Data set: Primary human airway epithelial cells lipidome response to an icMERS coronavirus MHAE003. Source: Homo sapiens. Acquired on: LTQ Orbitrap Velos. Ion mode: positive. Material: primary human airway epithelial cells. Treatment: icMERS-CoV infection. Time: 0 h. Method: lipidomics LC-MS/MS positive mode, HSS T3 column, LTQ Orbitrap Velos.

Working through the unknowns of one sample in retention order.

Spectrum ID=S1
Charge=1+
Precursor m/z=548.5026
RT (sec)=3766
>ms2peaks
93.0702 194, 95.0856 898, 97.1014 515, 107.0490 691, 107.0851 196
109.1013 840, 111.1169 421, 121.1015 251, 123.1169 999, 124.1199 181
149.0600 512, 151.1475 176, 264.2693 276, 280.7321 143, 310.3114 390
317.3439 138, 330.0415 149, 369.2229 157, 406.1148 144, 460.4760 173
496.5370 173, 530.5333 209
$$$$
Assigned ions: 123.1169 C9H15+, 95.0856 C7H11+. Ion formula probably C35H66NO3+. Confidence 0.77.

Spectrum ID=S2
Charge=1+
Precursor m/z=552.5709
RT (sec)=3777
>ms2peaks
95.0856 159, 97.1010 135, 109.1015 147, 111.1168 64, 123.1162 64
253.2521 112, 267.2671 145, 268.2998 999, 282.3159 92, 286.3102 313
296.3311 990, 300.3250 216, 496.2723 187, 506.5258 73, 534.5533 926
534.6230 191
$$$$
Fragments: 300.3250 C19H42NO+, 296.3311 C20H42N+, 286.3102 C18H40NO+, 268.2998 C18H38N+. Likely formula C36H73NO2 ([M+H]+, ion C36H74NO2+). Confidence 0.73.
Structure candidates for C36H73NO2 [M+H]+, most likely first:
  N-(1-hydroxyoctadecan-2-yl)octadecanamide, CCCCCCCCCCCCCCCCCC(=O)NC(CO)CCCCCCCCCCCCCCCC 0.06
  N-hydroxy-N-octadecyloctadecanamide, CCCCCCCCCCCCCCCCCCN(O)C(=O)CCCCCCCCCCCCCCCCC 0.05
  something else 0.89

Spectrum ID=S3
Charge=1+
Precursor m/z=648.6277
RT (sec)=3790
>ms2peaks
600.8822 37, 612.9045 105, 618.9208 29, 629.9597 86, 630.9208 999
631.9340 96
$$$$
Composition C42H82NO3+; not identified further. This scan alone may not settle the call.

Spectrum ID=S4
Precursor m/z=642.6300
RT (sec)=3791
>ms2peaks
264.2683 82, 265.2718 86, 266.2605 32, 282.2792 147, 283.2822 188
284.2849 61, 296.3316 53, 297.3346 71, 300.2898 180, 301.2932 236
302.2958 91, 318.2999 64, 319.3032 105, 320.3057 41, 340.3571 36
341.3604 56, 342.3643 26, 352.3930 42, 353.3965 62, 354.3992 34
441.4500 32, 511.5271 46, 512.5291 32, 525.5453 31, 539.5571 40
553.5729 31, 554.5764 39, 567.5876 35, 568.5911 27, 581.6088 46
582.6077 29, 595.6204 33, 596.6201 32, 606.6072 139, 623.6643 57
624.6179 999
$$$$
Losses from the precursor: H2O to 624.6179, 2 H2O to 606.6072. Candidate ion formulas, none certain: C42H80N3O+ (39% of fragment height). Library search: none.

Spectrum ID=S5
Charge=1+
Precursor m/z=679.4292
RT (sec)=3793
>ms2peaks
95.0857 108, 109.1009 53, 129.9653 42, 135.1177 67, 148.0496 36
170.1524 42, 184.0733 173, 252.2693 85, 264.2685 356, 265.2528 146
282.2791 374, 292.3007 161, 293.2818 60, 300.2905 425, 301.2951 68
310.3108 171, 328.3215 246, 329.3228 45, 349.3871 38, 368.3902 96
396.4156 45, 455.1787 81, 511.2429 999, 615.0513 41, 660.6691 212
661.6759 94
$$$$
Low-mass fragments fit 135.1177 C10H15+, 109.1009 C8H13+, 95.0857 C7H11+. No confident formula. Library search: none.

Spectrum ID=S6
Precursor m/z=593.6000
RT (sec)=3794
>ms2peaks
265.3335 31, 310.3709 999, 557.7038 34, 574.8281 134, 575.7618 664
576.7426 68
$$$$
Composition C38H77N2O2+; not identified further. This scan alone may not settle the call. Much of the strong signal is not assigned to this ion.

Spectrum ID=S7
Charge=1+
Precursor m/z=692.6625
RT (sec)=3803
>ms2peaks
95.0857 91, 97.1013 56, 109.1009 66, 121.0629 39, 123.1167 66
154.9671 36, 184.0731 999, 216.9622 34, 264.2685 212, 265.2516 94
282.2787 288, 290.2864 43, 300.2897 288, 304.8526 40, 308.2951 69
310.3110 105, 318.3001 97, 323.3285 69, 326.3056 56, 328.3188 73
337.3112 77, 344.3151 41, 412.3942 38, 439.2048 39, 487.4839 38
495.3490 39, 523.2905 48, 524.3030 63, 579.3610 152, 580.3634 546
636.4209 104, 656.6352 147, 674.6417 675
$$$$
Likely inorganic or metal-containing ion. This scan alone may not settle the call. Confidence 0.78.

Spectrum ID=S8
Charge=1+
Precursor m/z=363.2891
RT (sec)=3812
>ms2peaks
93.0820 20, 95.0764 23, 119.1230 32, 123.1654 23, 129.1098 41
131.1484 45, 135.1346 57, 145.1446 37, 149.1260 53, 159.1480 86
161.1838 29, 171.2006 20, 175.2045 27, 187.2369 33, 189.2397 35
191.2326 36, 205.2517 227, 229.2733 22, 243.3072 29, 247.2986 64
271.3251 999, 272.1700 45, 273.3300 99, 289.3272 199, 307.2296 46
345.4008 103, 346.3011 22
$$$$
Composition C23H39O3+; not identified further. This scan alone may not settle the call. Much of the strong signal is not assigned to this ion.

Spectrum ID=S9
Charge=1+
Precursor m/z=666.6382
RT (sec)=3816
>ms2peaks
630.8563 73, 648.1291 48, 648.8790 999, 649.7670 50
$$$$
Ion formula probably C42H84NO4+. Much of the strong signal is not assigned to this ion.

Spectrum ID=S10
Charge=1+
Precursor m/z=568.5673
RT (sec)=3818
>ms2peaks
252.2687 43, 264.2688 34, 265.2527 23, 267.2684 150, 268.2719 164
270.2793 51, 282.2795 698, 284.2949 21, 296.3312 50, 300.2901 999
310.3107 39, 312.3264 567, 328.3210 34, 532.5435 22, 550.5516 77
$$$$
Peaks explained: 312.3264 C20H42NO+, 300.2901 C18H38NO2+, 282.2795 C18H36NO+, 267.2684 C18H35O+. Likely the lipid Cer 36:0;O2 (C36H73NO3, [M+H]+). Confidence 0.78.

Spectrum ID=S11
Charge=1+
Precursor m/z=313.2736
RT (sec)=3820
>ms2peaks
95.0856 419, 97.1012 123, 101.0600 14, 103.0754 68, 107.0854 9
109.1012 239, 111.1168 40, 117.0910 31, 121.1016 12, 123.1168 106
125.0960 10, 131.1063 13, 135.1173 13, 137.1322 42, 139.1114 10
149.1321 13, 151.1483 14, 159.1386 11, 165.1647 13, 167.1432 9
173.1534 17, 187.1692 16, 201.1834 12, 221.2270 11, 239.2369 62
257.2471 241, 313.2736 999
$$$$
Assigned ions: 257.2471 C16H33O2+, 123.1168 C9H15+, 109.1012 C8H13+, 103.0754 C5H11O2+, 97.1012 C7H13+, 95.0856 C7H11+. Likely the lipid MG 16:0 (C19H38O4, [M+H-H2O]+). Confidence 0.74.

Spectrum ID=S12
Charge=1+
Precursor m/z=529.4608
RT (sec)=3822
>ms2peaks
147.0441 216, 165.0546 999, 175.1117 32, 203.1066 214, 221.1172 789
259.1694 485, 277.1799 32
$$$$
Main product ions: 259.1694 C17H23O2+, 221.1172 C13H17O3+, 203.1066 C13H15O2+, 165.0546 C9H9O3+, 147.0441 C9H7O2+. [M+H]+ of C35H60O3; a weak lead is CCCCCCCCCCCCCCCCCCOC(=O)C=Cc1cc(C(C)(C)C)c(O)c(C(C)(C)C)c1 or something close to it. Class: Fatty Acyls. Confidence 0.70.
Structure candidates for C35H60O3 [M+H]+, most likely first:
  CCCCCCCCCCCCCCCCCCOC(=O)C=Cc1cc(C(C)(C)C)c(O)c(C(C)(C)C)c1 0.70
  something else 0.30

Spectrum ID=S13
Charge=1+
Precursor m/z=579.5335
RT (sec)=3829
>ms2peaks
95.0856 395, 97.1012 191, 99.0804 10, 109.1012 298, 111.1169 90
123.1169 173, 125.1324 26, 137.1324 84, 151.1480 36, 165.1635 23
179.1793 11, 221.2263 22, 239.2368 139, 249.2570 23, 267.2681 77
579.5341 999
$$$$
Peaks explained: 239.2368 C16H31O+, 123.1169 C9H15+, 111.1169 C8H15+, 109.1012 C8H13+, 97.1012 C7H13+, 95.0856 C7H11+. Ion formula probably C37H71O4+.

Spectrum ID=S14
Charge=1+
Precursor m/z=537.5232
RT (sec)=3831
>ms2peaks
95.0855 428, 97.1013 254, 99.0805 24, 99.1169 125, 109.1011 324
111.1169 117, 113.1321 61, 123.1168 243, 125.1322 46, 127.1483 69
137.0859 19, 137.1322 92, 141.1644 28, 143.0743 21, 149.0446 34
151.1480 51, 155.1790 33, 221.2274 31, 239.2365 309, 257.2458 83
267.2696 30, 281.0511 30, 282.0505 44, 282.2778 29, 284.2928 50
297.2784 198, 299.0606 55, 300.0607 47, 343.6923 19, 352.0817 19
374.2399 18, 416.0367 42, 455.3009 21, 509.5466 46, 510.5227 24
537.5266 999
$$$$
Candidate ion formulas, none certain: C35H69O3+ (81% of fragment height). The first would be C35H68O3 as [M+H]+. Assuming C35H69O3+: fragment formulas: 109.1011 C8H13+, 95.0855 C7H11+. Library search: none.

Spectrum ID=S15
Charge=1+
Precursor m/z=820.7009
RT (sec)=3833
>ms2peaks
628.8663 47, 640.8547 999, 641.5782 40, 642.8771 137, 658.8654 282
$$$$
Composition C50H94NO7+; not identified further. This scan alone may not settle the call. Much of the strong signal is not assigned to this ion.
